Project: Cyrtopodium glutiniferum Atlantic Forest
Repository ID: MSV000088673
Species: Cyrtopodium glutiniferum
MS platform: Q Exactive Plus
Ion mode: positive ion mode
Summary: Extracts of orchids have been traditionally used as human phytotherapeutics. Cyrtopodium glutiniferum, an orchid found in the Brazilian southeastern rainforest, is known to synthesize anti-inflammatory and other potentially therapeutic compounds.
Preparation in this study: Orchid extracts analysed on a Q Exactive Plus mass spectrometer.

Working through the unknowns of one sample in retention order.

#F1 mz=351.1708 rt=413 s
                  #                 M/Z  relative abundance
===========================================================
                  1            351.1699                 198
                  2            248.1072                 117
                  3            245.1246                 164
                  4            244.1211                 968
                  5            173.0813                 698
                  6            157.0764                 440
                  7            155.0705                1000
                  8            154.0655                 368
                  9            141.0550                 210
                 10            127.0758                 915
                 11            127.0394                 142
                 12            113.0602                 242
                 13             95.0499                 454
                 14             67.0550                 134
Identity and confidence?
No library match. Candidate ion formulas, none certain: C21H23N2O3+, score 0.73. Top candidate: [M+H]+ of C21H22N2O3. If C21H23N2O3+: fragments: 248.1072 C17H14NO+, 157.0764 C10H9N2+, 155.0705 C8H11O3+, 154.0655 C11H8N+, 141.0550 C7H9O3+, 127.0758 C7H11O2+, 127.0394 C6H7O3+, 113.0602 C6H9O2+, 95.0499 C6H7O+, 67.0550 C5H7+.

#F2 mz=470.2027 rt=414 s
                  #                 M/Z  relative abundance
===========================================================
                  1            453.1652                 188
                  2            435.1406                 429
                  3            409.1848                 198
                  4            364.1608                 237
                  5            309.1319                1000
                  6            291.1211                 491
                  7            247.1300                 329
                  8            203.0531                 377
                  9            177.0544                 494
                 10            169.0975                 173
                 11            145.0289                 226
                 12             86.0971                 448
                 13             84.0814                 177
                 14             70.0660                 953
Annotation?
Tentative composition C22H32NO10+. Another ion of the same compound would help confirm this.

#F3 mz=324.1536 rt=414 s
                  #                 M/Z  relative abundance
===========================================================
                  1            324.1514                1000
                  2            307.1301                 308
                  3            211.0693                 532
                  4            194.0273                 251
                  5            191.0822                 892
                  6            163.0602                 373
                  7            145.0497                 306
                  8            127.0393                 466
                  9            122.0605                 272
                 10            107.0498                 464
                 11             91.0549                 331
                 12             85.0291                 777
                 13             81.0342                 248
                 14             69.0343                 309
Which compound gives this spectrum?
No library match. Candidate ion formulas, none certain: C13H23N3NaO5+, score 0.33. Fragments with one fitting formula: 127.0393 C6H7O3+, 122.0605 C7H8NO+, 107.0498 C7H7O+, 91.0549 C7H7+, 85.0291 C4H5O2+, 81.0342 C5H5O+, 69.0343 C4H5O+. Possible markers: 91.0549 (benzyl or tropylium).

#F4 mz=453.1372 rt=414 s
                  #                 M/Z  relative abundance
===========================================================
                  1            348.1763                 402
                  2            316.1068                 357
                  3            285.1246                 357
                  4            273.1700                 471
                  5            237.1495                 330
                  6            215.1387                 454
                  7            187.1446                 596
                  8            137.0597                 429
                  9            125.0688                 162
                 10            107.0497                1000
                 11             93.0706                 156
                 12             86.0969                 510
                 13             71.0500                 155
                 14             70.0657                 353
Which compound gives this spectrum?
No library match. No formula scored well. Fragments with one fitting formula: 107.0497 C7H7O+, 93.0706 C7H9+, 86.0969 C5H12N+, 70.0657 C4H8N+. Possible markers: 86.0969 (leucine or isoleucine immonium), 70.0657 (proline immonium).

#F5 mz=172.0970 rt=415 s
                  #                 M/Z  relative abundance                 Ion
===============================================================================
                  1            172.0971                 187 C8H14NO3+ precursor
                  2            155.1068                 245
                  3            155.0703                 189          C8H11O3+
                  4            145.1015                 306
                  5            131.0859                 430
                  6            127.0758                 769          C7H11O2+
                  7            126.0554                 440          C6H8NO2+
                  8            113.0603                 382           C6H9O2+
                  9            111.0810                 196           C7H11O+
                 10            109.1017                 198
                 11             95.0608                 277
                 12             95.0498                1000            C6H7O+
                 13             69.0707                 228             C5H9+
                 14             67.0550                 503             C5H7+
What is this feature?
Likely formula C8H13NO3 ([M+H]+, ion C8H14NO3+). Confidence 0.82.

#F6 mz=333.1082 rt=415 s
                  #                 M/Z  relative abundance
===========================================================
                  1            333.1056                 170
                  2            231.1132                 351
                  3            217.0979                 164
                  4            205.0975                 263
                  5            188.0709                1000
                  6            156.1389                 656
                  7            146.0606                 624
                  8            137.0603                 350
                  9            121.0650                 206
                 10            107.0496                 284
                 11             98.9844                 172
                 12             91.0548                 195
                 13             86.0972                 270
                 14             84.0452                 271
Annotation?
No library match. No formula scored well. Fragments with one fitting formula: 137.0603 C8H9O2+, 121.0650 C8H9O+, 107.0496 C7H7O+, 91.0548 C7H7+, 86.0972 C5H12N+, 84.0452 C4H6NO+. Possible markers: 91.0548 (benzyl or tropylium), 86.0972 (leucine or isoleucine immonium), 84.0452 (glutamate or glutamine fragment).

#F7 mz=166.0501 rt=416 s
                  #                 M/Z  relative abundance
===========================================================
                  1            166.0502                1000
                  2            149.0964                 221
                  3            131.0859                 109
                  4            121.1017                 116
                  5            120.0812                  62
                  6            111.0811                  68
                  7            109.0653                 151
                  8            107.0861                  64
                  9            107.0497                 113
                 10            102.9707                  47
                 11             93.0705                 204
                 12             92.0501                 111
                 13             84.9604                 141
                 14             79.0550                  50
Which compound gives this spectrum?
Tentative composition C8H8NO3+. A better scan would help confirm this.

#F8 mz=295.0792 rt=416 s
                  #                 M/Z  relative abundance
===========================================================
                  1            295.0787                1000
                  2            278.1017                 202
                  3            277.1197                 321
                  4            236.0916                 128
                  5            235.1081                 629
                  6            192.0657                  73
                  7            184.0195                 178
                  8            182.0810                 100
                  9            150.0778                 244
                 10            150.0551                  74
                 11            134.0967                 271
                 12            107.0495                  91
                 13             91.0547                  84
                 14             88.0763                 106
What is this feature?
Tentative composition C12H16NaO7+. Another ion of the same compound would help confirm this. Much of the strong signal is not assigned to this ion.

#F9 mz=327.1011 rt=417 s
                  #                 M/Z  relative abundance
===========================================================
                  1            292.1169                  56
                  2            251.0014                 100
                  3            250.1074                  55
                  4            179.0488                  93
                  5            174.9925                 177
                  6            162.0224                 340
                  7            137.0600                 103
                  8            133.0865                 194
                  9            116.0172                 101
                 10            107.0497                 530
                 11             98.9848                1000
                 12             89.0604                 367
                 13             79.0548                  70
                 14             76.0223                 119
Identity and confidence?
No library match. No formula scored well. Fragments with one fitting formula: 133.0865 C6H13O3+, 107.0497 C7H7O+, 89.0604 C4H9O2+, 79.0548 C6H7+. Possible markers: 133.0865 (polyethylene glycol unit), 89.0604 (polyethylene glycol unit).

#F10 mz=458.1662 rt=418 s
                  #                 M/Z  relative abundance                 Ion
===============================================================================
                  1            458.1646                 465 C20H28NO11+ precursor
                  2            440.1553                 611
                  3            422.1445                 188
                  4            260.1974                 166
                  5            216.0870                 193         C9H14NO5+
                  6            198.0762                 179         C9H12NO4+
                  7            180.0660                 167         C9H10NO3+
                  8            137.0600                1000           C8H9O2+
                  9            129.1026                 618
                 10            125.0238                 209           C6H5O3+
                 11             97.0290                 185           C5H5O2+
                 12             91.0548                 187             C7H7+
                 13             84.0815                 506           C5H10N+
                 14             72.0815                 428           C4H10N+
What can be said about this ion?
Likely formula C20H27NO11 ([M+H]+, ion C20H28NO11+). Confidence 0.84.

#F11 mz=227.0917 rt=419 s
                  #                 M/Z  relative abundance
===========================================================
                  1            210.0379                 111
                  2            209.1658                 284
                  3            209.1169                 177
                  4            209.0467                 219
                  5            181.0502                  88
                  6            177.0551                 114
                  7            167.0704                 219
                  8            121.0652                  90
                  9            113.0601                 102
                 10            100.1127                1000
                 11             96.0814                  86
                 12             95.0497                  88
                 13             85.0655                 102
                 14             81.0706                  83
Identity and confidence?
Ion formula C11H15O5+; adduct and structure open. A better scan would help confirm this. Much of the strong signal is not assigned to this ion.

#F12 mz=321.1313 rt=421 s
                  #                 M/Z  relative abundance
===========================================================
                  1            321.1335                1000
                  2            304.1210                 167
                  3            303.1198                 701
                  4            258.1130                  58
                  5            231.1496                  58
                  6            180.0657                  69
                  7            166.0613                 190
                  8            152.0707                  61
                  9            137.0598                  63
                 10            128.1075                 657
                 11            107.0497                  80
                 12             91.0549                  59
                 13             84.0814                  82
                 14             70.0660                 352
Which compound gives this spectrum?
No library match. No formula scored well. Fragments with one fitting formula: 166.0613 C7H8N3O2+, 128.1075 C7H14NO+, 107.0497 C7H7O+, 91.0549 C7H7+, 84.0814 C5H10N+.

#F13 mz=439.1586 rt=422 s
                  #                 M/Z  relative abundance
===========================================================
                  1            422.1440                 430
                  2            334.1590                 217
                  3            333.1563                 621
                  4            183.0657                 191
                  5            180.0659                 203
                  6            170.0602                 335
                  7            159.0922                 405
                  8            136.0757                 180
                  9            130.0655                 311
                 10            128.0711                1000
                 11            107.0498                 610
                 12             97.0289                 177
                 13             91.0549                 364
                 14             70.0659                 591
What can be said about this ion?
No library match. No formula scored well. Fragments with one fitting formula: 159.0922 C10H11N2+, 130.0655 C9H8N+, 128.0711 C6H10NO2+, 107.0498 C7H7O+, 97.0289 C5H5O2+, 91.0549 C7H7+. Possible markers: 159.0922 (tryptophan immonium), 130.0655 (indole methylene), 91.0549 (benzyl or tropylium).

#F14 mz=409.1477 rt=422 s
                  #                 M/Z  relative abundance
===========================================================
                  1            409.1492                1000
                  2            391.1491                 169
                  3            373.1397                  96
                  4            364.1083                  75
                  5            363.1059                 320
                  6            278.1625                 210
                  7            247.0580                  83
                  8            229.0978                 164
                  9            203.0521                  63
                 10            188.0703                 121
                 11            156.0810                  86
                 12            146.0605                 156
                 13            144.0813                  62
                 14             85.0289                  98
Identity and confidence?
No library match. No formula scored well. Mass differences fit C2H6O to 363.1059. Fragments with one fitting formula: 156.0810 C11H10N+, 144.0813 C10H10N+, 85.0289 C4H5O2+.

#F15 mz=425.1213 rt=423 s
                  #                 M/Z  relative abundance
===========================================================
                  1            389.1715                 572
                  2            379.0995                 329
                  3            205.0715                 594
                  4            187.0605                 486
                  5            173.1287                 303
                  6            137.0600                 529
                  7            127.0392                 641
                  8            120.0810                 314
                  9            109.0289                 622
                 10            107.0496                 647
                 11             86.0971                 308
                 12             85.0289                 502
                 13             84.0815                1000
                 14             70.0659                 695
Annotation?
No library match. No formula scored well. Fragments with one fitting formula: 173.1287 C8H17N2O2+, 127.0392 C6H7O3+, 120.0810 C8H10N+, 109.0289 C6H5O2+, 107.0496 C7H7O+, 86.0971 C5H12N+, 85.0289 C4H5O2+, 84.0815 C5H10N+. Possible markers: 120.0810 (phenylalanine immonium), 86.0971 (leucine or isoleucine immonium), 84.0815 (lysine or pipecolate immonium).
